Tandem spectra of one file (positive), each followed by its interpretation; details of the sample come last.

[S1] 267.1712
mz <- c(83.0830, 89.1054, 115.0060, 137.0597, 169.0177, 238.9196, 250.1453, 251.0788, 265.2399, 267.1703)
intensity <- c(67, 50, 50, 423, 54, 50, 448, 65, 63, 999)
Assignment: Tentative composition C14H23N2O3+. Observed at 54 s.

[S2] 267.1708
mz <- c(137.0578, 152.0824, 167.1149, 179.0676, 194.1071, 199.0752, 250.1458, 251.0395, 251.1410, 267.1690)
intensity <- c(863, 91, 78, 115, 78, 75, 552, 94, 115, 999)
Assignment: Composition C14H23N2O3+; not identified further. This scan alone may not settle the call. Observed at 53 s.

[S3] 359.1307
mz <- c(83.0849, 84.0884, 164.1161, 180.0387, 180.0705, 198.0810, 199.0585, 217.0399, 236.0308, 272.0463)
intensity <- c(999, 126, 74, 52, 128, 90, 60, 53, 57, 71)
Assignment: Tentatively Cyclamate, O=S(=O)(O)NC1CCCCC1 (C6H13NO3S, [2M+H]+). Another ion of the same compound would help confirm this. Observed at 49 s.
Assigned peaks: 83.0849 = C6H11+

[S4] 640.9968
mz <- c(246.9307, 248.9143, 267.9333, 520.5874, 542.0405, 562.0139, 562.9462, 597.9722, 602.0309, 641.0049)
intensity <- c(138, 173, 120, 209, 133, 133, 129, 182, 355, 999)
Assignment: Reads as inorganic or metal-containing ion. Observed at 79 s.

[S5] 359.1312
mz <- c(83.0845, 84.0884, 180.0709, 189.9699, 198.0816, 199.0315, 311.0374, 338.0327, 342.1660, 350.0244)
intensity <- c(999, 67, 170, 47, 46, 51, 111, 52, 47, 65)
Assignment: Tentative composition C12H27N2O6S2+. Another ion of the same compound would help confirm this. Observed at 50 s.

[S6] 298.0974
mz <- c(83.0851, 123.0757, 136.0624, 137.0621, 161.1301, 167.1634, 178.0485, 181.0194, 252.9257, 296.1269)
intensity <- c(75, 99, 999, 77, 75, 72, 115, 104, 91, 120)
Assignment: Tentatively 5'-methylthioadenosine, CSCC1OC(n2cnc3c(N)ncnc32)C(O)C1O (C11H15N5O3S, [M+H]+). This scan alone may not settle the call. Observed at 60 s.
Assigned peaks: 181.0194 = C8H7NO2S+•; 178.0485 = C7H6N4O2+•; 136.0624 = C5H6N5+; 123.0757 = C3H11N2O3+; 83.0851 = C6H11+
Ranked candidates for C11H15N5O3S [M+H]+: 5'-methylthioadenosine, CSCC1OC(n2cnc3c(N)ncnc32)C(O)C1O (0.52); CSC1C(O)C(CO)OC1n1cnc2c(N)ncnc21 (0.11); CC1(n2cnc3c(N)ncnc32)OC(CO)C(O)C1S (0.04); other (0.33)

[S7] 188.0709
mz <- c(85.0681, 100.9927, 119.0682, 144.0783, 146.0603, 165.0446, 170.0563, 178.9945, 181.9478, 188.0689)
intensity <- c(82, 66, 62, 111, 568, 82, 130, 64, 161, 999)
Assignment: Precursor loses C2H2O to 146.0603. Ranked ion formulas (unconfirmed): C11H10NO2+ (score 0.09, explains 18%). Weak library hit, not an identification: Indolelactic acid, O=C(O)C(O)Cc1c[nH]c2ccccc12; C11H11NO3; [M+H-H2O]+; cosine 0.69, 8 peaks. Observed at 55 s.

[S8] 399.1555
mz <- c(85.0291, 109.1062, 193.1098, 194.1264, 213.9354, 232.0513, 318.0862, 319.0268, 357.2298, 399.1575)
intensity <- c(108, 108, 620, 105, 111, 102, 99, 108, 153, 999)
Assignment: Low-mass fragments fit 85.0291 C4H5O2+. No confident formula. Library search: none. Observed at 35 s.

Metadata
Source: Homo sapiens
MS platform: impact
Preparation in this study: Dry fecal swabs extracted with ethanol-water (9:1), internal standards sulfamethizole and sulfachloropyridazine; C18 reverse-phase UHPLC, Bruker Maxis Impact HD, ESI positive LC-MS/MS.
Run details: clinical group: healthy; material: feces; time: day 2; extract: ethanol-water (9:1); method: C18 reverse phase, ESI positive, Maxis Impact HD
Study: Malawi Legume Study
Tags: Stool, metabolomics
Repository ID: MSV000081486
